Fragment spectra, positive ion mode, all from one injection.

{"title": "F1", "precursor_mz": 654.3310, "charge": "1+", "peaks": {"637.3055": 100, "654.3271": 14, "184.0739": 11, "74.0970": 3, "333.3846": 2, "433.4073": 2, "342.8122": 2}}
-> No confident formula. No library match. RT 879 s.

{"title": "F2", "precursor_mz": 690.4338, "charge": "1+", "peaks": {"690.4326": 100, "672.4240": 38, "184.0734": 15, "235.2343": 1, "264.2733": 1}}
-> Ranked ion formulas (unconfirmed): C33H66NNaO10P+ 0.35. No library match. RT 881 s.

{"title": "F3", "precursor_mz": 217.1070, "charge": "1+", "peaks": {"217.1072": [100, "C10H17O5+ precursor"], "173.0810": [68, "C8H13O4+"], "155.0704": [44, "C8H11O3+"], "111.0445": [21, "C6H7O2+"], "199.0968": [9, "C10H15O4+"], "129.0548": [9, "C6H9O3+"], "89.0604": [8, "C4H9O2+"], "101.0602": [3, "C5H9O2+"], "83.0862": 2, "83.0499": 1, "85.0654": 1}}
-> [M+H]+ of C10H16O5; best candidate, uncertain: Lactone G (AA-DEG), O=C1CCCCC(=O)OCCOCCO1. RT 885 s.
Structure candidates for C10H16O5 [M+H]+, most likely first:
- Lactone G (AA-DEG), O=C1CCCCC(=O)OCCOCCO1 (62%)
- not listed (38%)

{"title": "F4", "precursor_mz": 814.5599, "charge": "1+", "peaks": {"814.5593": [100, "C44H81NO10P+ precursor"], "184.0735": 66, "796.5491": [66, "C44H79NO9P+"], "780.5543": 27, "778.5389": [7, "C44H77NO8P+"], "674.4406": 2}}
-> Ion formula probably C44H81NO10P+. RT 886 s.

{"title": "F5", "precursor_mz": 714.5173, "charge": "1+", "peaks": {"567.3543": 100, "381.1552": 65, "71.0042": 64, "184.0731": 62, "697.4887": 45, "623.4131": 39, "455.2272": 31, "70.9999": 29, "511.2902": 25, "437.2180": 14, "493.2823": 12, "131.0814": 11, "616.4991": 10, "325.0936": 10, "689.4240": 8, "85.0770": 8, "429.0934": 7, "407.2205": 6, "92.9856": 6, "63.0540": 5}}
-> Mass differences fit NH3 to 697.4887. Low-mass fragments fit 131.0814 C5H11N2O2+. No confident formula. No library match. RT 888 s.

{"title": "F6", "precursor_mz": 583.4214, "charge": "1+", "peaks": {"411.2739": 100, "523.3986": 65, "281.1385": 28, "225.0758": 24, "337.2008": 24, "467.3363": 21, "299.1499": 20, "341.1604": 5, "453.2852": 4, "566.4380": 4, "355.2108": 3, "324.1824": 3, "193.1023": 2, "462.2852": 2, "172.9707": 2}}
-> Mass differences fit C2H4O2 to 523.3986. Ranked ion formulas (unconfirmed): C33H59O8+ 0.37. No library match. RT 890 s.

{"title": "F7", "precursor_mz": 562.4229, "charge": "1+", "peaks": {"544.4129": [100, "C30H59NO5P+"], "464.4464": [32, "C30H58NO2+"], "562.4227": [10, "C30H61NO6P+ precursor"], "446.4348": 5}}
-> Ion formula probably C30H61NO6P+. A better scan would help confirm this. RT 893 s.

{"title": "F8", "precursor_mz": 706.4288, "charge": "1+", "peaks": {"706.4294": [100, "C35H65NO11P+ precursor"], "688.4191": [73, "C35H63NO10P+"], "184.0735": 65, "672.4235": 32, "670.4080": [7, "C35H61NO9P+"], "606.3386": 2}}
-> Ion formula probably C35H65NO11P+. RT 894 s.

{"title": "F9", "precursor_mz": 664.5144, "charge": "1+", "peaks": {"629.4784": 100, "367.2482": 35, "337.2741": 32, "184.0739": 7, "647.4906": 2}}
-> Ranked ion formulas (unconfirmed): C37H71NNaO7+ 0.11. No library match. RT 894 s.

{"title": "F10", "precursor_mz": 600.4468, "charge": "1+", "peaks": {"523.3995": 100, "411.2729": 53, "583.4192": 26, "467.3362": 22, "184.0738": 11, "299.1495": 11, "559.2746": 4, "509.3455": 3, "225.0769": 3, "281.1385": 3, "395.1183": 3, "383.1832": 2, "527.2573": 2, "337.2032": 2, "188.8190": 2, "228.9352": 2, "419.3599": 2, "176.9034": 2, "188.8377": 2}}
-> Mass differences fit NH3 to 583.4192. Ranked ion formulas (unconfirmed): C31H63NNaO8+ 0.47. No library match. RT 896 s.

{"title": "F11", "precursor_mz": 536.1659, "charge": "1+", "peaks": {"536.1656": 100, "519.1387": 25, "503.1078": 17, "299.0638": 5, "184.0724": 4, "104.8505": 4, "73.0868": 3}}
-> Reads as siloxane background ion. A better scan would help confirm this. RT 896 s.

{"title": "F12", "precursor_mz": 551.4180, "charge": "1+", "peaks": {"488.3502": [100, "C26H51NO5P+"], "506.3607": [91, "C26H53NO6P+"], "408.3839": [28, "C26H50NO2+"], "184.0740": 2}}
-> Ion formula probably C28H60N2O6P+. A better scan would help confirm this. RT 897 s.

{"title": "F13", "precursor_mz": 217.1070, "charge": "1+", "peaks": {"217.1071": [100, "C10H17O5+ precursor"], "173.0811": [84, "C8H13O4+"], "155.0706": [42, "C8H11O3+"], "111.0444": [25, "C6H7O2+"], "129.0551": [10, "C6H9O3+"], "89.0602": [9, "C4H9O2+"], "199.0967": [9, "C10H15O4+"], "171.8900": 3, "199.1455": 2, "119.9315": 2, "168.8390": 2, "122.9124": 2, "163.8295": 2, "56.9582": 2}}
-> Tentatively Lactone G (AA-DEG), O=C1CCCCC(=O)OCCOCCO1 or a related isomer (C10H16O5, [M+H]+). RT 907 s.
Structure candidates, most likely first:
- Lactone G (AA-DEG), O=C1CCCCC(=O)OCCOCCO1 as [M+H]+ (32%)
- bis(2-hydroxyethyl) hexanedioate, O=C(CCCCC(=O)OCCO)OCCO as [M+H-H2O]+ (7%)
- 6-[2-(2-hydroxyethoxy)ethoxy]-6-oxohexanoic acid, O=C(O)CCCCC(=O)OCCOCCO as [M+H-H2O]+ (6%)
- not listed (55%)

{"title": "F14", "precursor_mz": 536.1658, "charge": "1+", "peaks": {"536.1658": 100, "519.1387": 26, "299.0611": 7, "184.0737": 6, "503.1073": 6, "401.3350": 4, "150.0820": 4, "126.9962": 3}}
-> Reads as siloxane background ion. A better scan would help confirm this. RT 909 s.

{"title": "F15", "precursor_mz": 814.5601, "charge": "1+", "peaks": {"814.5597": [100, "C44H81NO10P+ precursor"], "796.5492": [88, "C44H79NO9P+"], "184.0735": 80, "780.5543": 34, "778.5381": [7, "C44H77NO8P+"], "737.5211": 4, "565.3734": 3, "714.4711": 2}}
-> Ion formula probably C44H81NO10P+. RT 909 s.

{"title": "F16", "precursor_mz": 514.4101, "charge": "1+", "peaks": {"255.1230": [100, "C13H19O5+"], "497.3836": [74, "C29H53O6+"], "367.2485": 36, "71.0724": 21, "199.0607": [10, "C9H11O5+"], "311.1861": 7, "181.0504": [6, "C9H9O4+"], "423.3103": 4, "224.1653": 3, "461.2994": 2, "385.2590": 2, "368.1806": 2, "147.8532": 2}}
-> Ion formula probably C29H56NO6+. RT 909 s.

{"title": "F17", "precursor_mz": 654.3316, "charge": "1+", "peaks": {"637.3066": [100, "C33H51O8P2+"], "654.3301": [16, "C33H54NO8P2+ precursor"], "184.0741": 10, "618.2433": 3, "281.8441": 3, "627.5299": 2, "607.0116": 2, "262.7869": 2}}
-> Ion formula probably C33H54NO8P2+. A better scan would help confirm this. RT 913 s.
Structure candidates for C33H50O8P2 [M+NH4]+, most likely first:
- CC(C)(C)c1ccc(OP2(=O)OCC3(CO2)COP(=O)(Oc2ccc(C(C)(C)C)cc2C(C)(C)C)OC3)c(C(C)(C)C)c1 (24%)
- CC(C)(C)c1cccc(C(C)(C)C)c1OP1(=O)OCC2(CO1)COP(=O)(Oc1c(C(C)(C)C)cccc1C(C)(C)C)OC2 (in silico) (3%)
- not listed (73%)

{"title": "F18", "precursor_mz": 706.4288, "charge": "1+", "peaks": {"706.4297": [100, "C35H65NO11P+ precursor"], "688.4191": [53, "C35H63NO10P+"], "184.0735": 51, "672.4244": 26, "670.4069": [6, "C35H61NO9P+"], "566.3093": [3, "C26H49NO10P+"]}}
-> Ion formula probably C35H65NO11P+. RT 916 s.

{"title": "F19", "precursor_mz": 664.5150, "charge": "1+", "peaks": {"629.4776": [100, "C39H65O6+"], "367.2476": [63, "C21H35O5+"], "337.2737": [39, "C21H37O3+"], "647.4857": 21, "531.4063": [18, "C33H55O5+"], "184.0743": 16, "435.3447": 16, "611.4650": [12, "C39H63O5+"], "155.9109": 3, "132.1582": 3, "226.0981": 3, "107.8948": 3, "91.8920": 3}}
-> Ion formula probably C39H70NO7+. RT 916 s.

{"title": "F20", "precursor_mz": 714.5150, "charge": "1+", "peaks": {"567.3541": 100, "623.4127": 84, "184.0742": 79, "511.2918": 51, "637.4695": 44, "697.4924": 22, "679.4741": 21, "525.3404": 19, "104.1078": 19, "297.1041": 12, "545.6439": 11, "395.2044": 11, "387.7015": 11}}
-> Mass differences fit H2O + NH3 to 679.4741. Low-mass fragments fit 104.1078 C5H14NO+. Commonly read as 104.1078 (choline), though other structures fit. No confident formula. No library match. RT 920 s.

{"title": "F21", "precursor_mz": 654.3323, "charge": "1+", "peaks": {"637.3063": [100, "C33H51O8P2+"], "654.3274": [13, "C33H54NO8P2+ precursor"], "184.0739": 11, "637.2026": 4, "375.8445": 3, "446.4047": 3, "520.6600": 3, "252.0081": 3, "102.9009": 2, "194.1473": 2}}
-> C33H54NO8P2+; most likely C33H50O8P2 as [M+NH4]+. No structure assigned. A better scan would help confirm this. RT 926 s.
Structure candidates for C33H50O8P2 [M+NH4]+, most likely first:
- CC(C)(C)c1ccc(OP2(=O)OCC3(CO2)COP(=O)(Oc2ccc(C(C)(C)C)cc2C(C)(C)C)OC3)c(C(C)(C)C)c1 (28%)
- CC(C)(C)c1cccc(C(C)(C)C)c1OP1(=O)OCC2(CO1)COP(=O)(Oc1c(C(C)(C)C)cccc1C(C)(C)C)OC2 (in silico) (3%)
- not listed (69%)

{"title": "F22", "precursor_mz": 706.4293, "charge": "1+", "peaks": {"706.4294": [100, "C35H65NO11P+ precursor"], "184.0735": 49, "688.4194": [46, "C35H63NO10P+"], "672.4241": 19, "670.4116": [6, "C35H61NO9P+"], "71.0473": 5, "566.3100": [2, "C26H49NO10P+"], "71.0431": 2, "688.2970": 1}}
-> Ion formula probably C35H65NO11P+. RT 926 s.

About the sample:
MS platform: Q Exactive
Run details: run type: standard; material: lipid standard mix
Title: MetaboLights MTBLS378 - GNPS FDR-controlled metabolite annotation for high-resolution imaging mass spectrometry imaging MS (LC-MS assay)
Keywords: GNPS Metabolomics MetaboLights
